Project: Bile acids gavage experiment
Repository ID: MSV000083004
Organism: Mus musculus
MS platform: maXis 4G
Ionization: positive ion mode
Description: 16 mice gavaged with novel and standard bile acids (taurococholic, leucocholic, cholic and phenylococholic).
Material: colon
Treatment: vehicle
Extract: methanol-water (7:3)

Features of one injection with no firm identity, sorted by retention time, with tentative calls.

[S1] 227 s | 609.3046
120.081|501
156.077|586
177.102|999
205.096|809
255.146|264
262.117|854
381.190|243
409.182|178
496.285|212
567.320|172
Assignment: By mass alone: 120.081 C8H10N+. Often a marker: 120.081 (phenylalanine immonium); isomers are possible.

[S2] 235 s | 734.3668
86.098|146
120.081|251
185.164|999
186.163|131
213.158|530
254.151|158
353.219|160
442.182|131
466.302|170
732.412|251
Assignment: By mass alone: 120.081 C8H10N+. Often a marker: 120.081 (phenylalanine immonium); isomers are possible.

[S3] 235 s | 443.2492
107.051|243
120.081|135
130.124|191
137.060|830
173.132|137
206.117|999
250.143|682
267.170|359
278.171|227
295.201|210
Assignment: By mass alone: 173.132 C13H17+, 120.081 C8H10N+.

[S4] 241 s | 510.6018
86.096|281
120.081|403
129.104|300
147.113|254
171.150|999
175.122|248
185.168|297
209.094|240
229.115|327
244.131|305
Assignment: By mass alone: 147.113 C6H15N2O2+, 120.081 C8H10N+, 86.096 C5H12N+. Often a marker: 120.081 (phenylalanine immonium), 86.096 (leucine or isoleucine immonium); isomers are possible.

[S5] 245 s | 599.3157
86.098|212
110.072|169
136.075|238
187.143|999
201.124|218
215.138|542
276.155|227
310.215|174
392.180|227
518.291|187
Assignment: No annotation.

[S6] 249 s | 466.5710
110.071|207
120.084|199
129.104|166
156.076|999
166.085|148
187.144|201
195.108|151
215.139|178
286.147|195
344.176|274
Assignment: By mass alone: 156.076 C6H10N3O2+, 110.071 C5H8N3+. Often a marker: 110.071 (histidine immonium); isomers are possible.

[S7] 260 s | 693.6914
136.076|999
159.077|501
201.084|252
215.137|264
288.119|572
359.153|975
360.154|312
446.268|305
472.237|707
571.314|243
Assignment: By mass alone: 136.076 C8H10NO+. Often a marker: 136.076 (tyrosine immonium); isomers are possible.

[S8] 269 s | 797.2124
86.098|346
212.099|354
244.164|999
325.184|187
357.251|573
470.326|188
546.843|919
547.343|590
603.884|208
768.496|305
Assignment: Not annotated.

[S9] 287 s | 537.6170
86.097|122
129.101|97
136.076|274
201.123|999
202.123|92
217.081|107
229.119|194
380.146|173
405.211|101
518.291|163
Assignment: By mass alone: 136.076 C8H10NO+, 86.097 C5H12N+. Often a marker: 136.076 (tyrosine immonium); isomers are possible.

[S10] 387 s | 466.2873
86.100|186
97.100|101
104.107|888 = C5H14NO+
105.109|102
125.001|278
155.012|202
184.074|999 = C5H15NO4P+
185.077|109
294.282|170
325.273|133 = C20H37O3+
Assignment: Ion formula C22H45NO7P+; adduct and structure open. Class: Glycerophospholipids. This scan alone may not settle the call. Confidence 0.94.

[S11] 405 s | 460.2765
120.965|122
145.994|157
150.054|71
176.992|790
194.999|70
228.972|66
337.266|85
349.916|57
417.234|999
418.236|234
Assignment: Ion formula C21H44NNaO6P+; adduct and structure open. This scan alone may not settle the call.

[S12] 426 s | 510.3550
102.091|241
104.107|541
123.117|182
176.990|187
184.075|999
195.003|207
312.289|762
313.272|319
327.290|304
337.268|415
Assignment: By mass alone: 123.117 C9H15+, 104.107 C5H14NO+. Often a marker: 104.107 (choline); isomers are possible.

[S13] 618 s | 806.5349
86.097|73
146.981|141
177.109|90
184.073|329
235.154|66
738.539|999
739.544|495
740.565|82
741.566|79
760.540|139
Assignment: By mass alone: 86.097 C5H12N+.

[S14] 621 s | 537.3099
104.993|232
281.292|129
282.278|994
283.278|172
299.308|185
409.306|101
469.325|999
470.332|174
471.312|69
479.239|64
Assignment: Formula candidates: C26H46N2NaO8+, score 0.10.

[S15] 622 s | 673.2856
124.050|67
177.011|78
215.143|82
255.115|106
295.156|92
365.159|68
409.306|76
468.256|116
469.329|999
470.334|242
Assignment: By mass alone: 124.050 C5H6N3O+.
